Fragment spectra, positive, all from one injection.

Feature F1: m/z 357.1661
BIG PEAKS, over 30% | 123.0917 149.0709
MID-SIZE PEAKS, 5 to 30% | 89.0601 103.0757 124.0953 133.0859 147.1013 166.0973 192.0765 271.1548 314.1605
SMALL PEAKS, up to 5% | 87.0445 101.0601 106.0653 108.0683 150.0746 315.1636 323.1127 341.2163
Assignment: Best ion formula, uncertain: C17H21N6O3+. (p = 0.53). Retention time: 162 s.
Peak formulas, by exact mass: 87.0445 C4H7O2+ | 103.0757 C5H11O2+ | 123.0917 C7H11N2+ | 147.1013 C7H15O3+ | 149.0709 C8H9N2O+ | 166.0973 C8H12N3O+ | 192.0765 C9H10N3O2+ | 271.1548 C15H19N4O+ loss of C2H2N2O2 | 314.1605 C16H20N5O2+ loss of HNCO

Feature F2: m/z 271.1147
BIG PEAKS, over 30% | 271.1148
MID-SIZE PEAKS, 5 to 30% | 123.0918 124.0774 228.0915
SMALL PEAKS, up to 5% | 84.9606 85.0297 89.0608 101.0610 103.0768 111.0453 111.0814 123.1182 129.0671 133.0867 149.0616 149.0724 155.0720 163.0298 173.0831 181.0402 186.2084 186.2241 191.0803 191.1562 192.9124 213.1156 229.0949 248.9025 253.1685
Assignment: Composition C11H20NaO6+; not identified further. Another ion of the same compound would help confirm this. Retention time: 162 s.

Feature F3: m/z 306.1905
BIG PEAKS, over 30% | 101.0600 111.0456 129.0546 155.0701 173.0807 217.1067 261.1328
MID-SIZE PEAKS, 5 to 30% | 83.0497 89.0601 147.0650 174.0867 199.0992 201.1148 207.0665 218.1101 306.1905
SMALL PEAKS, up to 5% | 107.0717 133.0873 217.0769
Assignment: Best ion formula, uncertain: C14H28NO6+. A better scan would help confirm this. (p = 0.66). Retention time: 162 s.
Peak formulas, by exact mass: 83.0497 C5H7O+ | 89.0601 C4H9O2+ | 101.0600 C5H9O2+ | 129.0546 C6H9O3+ | 147.0650 C6H11O4+ | 217.1067 C10H17O5+ loss of C4H11NO | 261.1328 C12H21O6+ loss of C2H7N | 306.1905 C14H28NO6+ precursor

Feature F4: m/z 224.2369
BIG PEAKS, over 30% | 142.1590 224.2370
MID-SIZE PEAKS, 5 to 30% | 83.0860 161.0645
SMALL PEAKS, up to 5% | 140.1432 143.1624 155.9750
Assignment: C15H30N+; most likely C15H29N as [M+H]+. No structure assigned. (p = 0.81). Retention time: 164 s.
Peak formulas, by exact mass: 83.0860 C6H11+ | 140.1432 C9H18N+ loss of C6H12 | 142.1590 C9H20N+ loss of C6H10 | 224.2370 C15H30N+ precursor

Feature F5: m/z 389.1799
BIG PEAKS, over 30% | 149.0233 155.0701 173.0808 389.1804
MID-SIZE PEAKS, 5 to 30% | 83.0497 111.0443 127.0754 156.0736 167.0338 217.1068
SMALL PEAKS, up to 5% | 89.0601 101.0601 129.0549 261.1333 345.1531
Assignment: Tentatively 1,4,7,14,17-pentaoxacyclotricosane-8,13,18,23-tetrone, O=C1CCCCC(=O)OCCOC(=O)CCCCC(=O)OCCOCCO1 (C18H28O9, [M+H]+). (p = 0.65). Retention time: 164 s.
Peak formulas, by exact mass: 83.0497 C5H7O+ | 111.0443 C6H7O2+ | 127.0754 C7H11O2+ | 149.0233 C8H5O3+ | 167.0338 C8H7O4+ | 217.1068 C10H17O5+ | 261.1333 C12H21O6+ | 389.1804 C18H29O9+ precursor
Chance of each structure for C18H28O9 [M+H]+: 1,4,7,14,17-pentaoxacyclotricosane-8,13,18,23-tetrone, O=C1CCCCC(=O)OCCOC(=O)CCCCC(=O)OCCOCCO1 65% | something else 35%

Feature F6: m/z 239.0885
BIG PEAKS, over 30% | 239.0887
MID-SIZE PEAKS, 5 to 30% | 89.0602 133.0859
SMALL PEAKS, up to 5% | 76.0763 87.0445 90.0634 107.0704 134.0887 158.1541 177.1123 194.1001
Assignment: By mass alone: 89.0602 C4H9O2+, 87.0445 C4H7O2+. Possible markers: 89.0602 (polyethylene glycol unit). Retention time: 164 s.

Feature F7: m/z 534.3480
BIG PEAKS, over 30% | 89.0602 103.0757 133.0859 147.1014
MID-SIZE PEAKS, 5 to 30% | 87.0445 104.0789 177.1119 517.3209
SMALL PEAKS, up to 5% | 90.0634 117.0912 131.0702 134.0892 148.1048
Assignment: Likely COCCOCCOCCOCCOCCOCCOCCOCCOCCOCCOCCO (C23H48O12, [M+NH4]+). Class: Organooxygen compounds. (p = 0.77). Retention time: 165 s.
Peak formulas, by exact mass: 87.0445 C4H7O2+ | 89.0602 C4H9O2+ | 103.0757 C5H11O2+ | 147.1014 C7H15O3+ | 177.1119 C8H17O4+ | 517.3209 C23H49O12+ loss of NH3
Chance of each structure for C23H48O12 [M+NH4]+: COCCOCCOCCOCCOCCOCCOCCOCCOCCOCCOCCO 77% | something else 23%

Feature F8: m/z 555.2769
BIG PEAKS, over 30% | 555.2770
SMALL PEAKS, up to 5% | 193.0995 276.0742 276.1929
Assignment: Tentatively COCCOCCOCCOCCOCCOCCOCCOCCOCCOCCOCCO (C23H48O12, [M+K]+). Class: Organooxygen compounds. Another ion of the same compound would help confirm this. (p = 0.62). Retention time: 166 s.
Peak formulas, by exact mass: 193.0995 C10H18KO+ | 555.2770 C23H48KO12+ precursor

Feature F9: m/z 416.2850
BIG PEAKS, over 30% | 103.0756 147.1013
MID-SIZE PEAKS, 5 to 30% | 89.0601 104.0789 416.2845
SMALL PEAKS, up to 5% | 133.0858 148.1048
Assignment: Likely COCCOCCOCCOCCOCCOCCOCCOCCOC (C18H38O9, [M+NH4]+). Class: Organooxygen compounds. (p = 0.79). Retention time: 166 s.
Peak formulas, by exact mass: 89.0601 C4H9O2+ | 103.0756 C5H11O2+ | 147.1013 C7H15O3+ | 416.2845 C18H42NO9+ precursor
Chance of each structure for C18H38O9 [M+NH4]+: COCCOCCOCCOCCOCCOCCOCCOCCOC 79% | something else 21%

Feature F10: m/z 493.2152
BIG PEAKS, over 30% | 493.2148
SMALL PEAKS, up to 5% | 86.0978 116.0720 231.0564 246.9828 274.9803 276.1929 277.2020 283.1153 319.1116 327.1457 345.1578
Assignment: C22H34N2NaO9+; most likely C22H34N2O9 as [M+Na]+. No structure assigned. Another ion of the same compound would help confirm this. (p = 0.88). Retention time: 166 s.
Peak formulas, by exact mass: 276.1929 C15H27NNaO2+ | 277.2020 C14H29O5+ | 319.1116 C10H20N2NaO8+ | 327.1457 C16H23O7+ | 493.2148 C22H34N2NaO9+ precursor

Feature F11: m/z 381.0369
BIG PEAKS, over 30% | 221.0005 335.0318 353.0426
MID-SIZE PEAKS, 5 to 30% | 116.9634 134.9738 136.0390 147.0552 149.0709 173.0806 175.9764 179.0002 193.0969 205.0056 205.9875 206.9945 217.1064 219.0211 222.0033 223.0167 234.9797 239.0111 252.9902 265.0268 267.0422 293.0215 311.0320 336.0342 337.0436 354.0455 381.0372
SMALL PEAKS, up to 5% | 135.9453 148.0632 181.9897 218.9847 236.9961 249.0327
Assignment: Reads as metal adduct ion. (p = 0.66). Retention time: 167 s.

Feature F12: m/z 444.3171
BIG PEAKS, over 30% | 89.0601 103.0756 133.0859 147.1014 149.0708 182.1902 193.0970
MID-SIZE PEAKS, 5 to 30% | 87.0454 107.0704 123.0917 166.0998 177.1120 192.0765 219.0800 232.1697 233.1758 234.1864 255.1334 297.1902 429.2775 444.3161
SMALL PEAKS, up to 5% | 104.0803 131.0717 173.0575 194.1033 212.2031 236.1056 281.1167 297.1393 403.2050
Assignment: Best ion formula, uncertain: C20H46NO9+. (p = 0.65). Retention time: 168 s.
Peak formulas, by exact mass: 89.0601 C4H9O2+ | 103.0756 C5H11O2+ | 107.0704 C4H11O3+ | 147.1014 C7H15O3+ | 166.0998 C10H14O2+• | 177.1120 C8H17O4+ | 182.1902 C12H24N+ | 232.1697 C15H22NO+ | 234.1864 C15H24NO+ | 297.1902 C13H29O7+ | 444.3161 C20H46NO9+ precursor

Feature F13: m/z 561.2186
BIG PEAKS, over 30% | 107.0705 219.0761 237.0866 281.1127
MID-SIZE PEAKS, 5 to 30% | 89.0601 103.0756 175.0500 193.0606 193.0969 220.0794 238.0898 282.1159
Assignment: By mass alone: 107.0705 C4H11O3+, 103.0756 C5H11O2+, 89.0601 C4H9O2+. Possible markers: 89.0601 (polyethylene glycol unit). Retention time: 168 s.

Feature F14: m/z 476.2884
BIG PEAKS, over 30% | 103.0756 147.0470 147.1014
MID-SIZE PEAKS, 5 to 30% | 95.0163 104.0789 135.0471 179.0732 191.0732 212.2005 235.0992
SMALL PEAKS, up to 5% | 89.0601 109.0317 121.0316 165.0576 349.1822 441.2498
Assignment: Best ion formula, uncertain: C20H46NO9S+. (p = 0.69). Retention time: 169 s.
Peak formulas, by exact mass: 95.0163 C2H7O2S+ | 103.0756 C5H11O2+ | 121.0316 C4H9O2S+ | 135.0471 C5H11O2S+ | 147.0470 C6H11O2S+ | 147.1014 C7H15O3+ | 212.2005 C13H26NO+

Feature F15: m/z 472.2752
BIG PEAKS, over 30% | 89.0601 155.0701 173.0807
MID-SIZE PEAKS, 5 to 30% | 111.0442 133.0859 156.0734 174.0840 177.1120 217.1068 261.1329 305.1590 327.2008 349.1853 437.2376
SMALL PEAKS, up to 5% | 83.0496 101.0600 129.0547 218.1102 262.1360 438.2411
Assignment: Tentatively O=C(O)CCCCC(=O)OCCOCCOCCOCCOCCOCCOCCO or a related isomer (C20H38O11, [M+NH4]+). (p = 0.51). Retention time: 169 s.
Peak formulas, by exact mass: 83.0496 C5H7O+ | 89.0601 C4H9O2+ | 101.0600 C5H9O2+ | 111.0442 C6H7O2+ | 129.0547 C6H9O3+ | 177.1120 C8H17O4+ | 217.1068 C10H17O5+ | 327.2008 C14H31O8+ | 437.2376 C20H37O10+ loss of H2O + NH3
Chance of each structure for C20H38O11 [M+NH4]+: O=C(O)CCCCC(=O)OCCOCCOCCOCCOCCOCCOCCO 42% | something else 58%

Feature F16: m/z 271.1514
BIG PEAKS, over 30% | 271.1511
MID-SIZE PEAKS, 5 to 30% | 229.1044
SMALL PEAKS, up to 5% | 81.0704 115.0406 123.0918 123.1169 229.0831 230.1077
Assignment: C12H24NaO5+; most likely C12H24O5 as [M+Na]+. No structure assigned. Another ion of the same compound would help confirm this. (p = 0.84). Retention time: 169 s.
Peak formulas, by exact mass: 81.0704 C6H9+ | 123.1169 C9H15+ | 229.1044 C9H18NaO5+ loss of C3H6 | 271.1511 C12H24NaO5+ precursor

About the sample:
Organism or sample type: Homo sapiens
Instrument: Q Exactive
Preparation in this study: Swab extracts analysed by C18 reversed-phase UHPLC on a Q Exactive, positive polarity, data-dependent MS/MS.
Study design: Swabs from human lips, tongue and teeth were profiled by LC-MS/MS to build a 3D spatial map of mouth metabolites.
Method: C18 RP-UHPLC, Q Exactive, positive mode
Material: mouth swab
Title: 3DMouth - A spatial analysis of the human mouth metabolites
Tags: Human, Swab, Mouth, Teeth
Accession: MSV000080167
